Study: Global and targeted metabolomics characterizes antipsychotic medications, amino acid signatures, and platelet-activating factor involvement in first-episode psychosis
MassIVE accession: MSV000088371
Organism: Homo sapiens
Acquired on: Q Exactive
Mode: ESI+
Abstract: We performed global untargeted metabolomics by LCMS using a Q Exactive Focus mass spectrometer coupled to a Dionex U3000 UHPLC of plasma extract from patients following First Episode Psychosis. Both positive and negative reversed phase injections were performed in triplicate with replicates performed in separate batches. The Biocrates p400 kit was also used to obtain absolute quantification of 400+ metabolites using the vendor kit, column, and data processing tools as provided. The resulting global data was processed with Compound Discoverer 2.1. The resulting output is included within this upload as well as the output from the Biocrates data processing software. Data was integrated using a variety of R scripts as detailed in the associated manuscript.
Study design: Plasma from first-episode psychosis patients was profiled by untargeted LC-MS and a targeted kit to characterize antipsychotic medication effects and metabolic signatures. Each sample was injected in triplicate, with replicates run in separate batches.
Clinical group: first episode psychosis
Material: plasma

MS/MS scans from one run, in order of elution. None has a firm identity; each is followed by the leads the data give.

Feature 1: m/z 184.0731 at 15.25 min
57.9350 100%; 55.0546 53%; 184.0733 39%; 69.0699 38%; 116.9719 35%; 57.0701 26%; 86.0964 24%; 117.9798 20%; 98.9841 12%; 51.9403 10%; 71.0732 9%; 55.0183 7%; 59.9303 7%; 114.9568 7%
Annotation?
The ion is C5H15NO4P+. A better scan would help confirm this.

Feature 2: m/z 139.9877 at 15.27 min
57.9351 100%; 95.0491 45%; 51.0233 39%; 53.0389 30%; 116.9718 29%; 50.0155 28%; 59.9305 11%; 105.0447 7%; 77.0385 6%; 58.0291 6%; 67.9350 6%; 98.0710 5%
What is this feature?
Unassigned.

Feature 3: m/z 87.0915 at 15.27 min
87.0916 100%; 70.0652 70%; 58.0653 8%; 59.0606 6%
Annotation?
Tentatively Piperazine, C1CNCCN1 (C4H10N2, [M+H]+).
Ranked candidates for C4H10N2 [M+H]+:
Piperazine, C1CNCCN1 0.70
pyrrolidin-3-amine, NC1CCNC1 0.04
something else 0.26
Peak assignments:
87.0916 = C4H11N2+ (precursor)
70.0652 = C4H8N+ (NH3 lost)
59.0606 = C2H7N2+ (C2H4 lost)
58.0653 = C3H8N+ (CH3N lost)

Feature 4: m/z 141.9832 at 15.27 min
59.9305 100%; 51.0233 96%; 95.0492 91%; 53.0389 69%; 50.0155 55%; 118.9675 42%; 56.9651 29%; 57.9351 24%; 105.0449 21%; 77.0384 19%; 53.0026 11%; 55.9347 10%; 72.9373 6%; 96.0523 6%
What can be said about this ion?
Unassigned.

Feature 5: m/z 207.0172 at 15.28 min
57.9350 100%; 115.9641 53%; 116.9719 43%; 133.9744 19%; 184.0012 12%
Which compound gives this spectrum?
Likely inorganic or metal-containing ion.

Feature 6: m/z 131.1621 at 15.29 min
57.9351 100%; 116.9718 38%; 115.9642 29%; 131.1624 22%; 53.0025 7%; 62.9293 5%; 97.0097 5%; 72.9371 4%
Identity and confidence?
Likely inorganic or metal-containing ion.

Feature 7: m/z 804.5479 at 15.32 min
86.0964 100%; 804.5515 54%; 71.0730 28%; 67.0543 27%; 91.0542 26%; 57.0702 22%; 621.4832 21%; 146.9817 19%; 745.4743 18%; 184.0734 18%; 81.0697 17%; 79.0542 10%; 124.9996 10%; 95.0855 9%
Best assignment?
Losses from the precursor: C3H9N to 745.4743. Low-mass fragments fit 95.0855 C7H11+, 91.0542 C7H7+, 86.0964 C5H12N+, 81.0697 C6H9+, 79.0542 C6H7+, 67.0543 C5H7+, 57.0702 C4H9+. Commonly read as 91.0542 (benzyl or tropylium), though other structures fit. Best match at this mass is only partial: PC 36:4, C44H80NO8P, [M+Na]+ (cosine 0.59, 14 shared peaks).

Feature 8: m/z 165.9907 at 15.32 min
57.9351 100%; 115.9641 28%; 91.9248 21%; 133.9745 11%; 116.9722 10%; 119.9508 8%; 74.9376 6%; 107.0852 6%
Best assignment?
Likely inorganic or metal-containing ion.
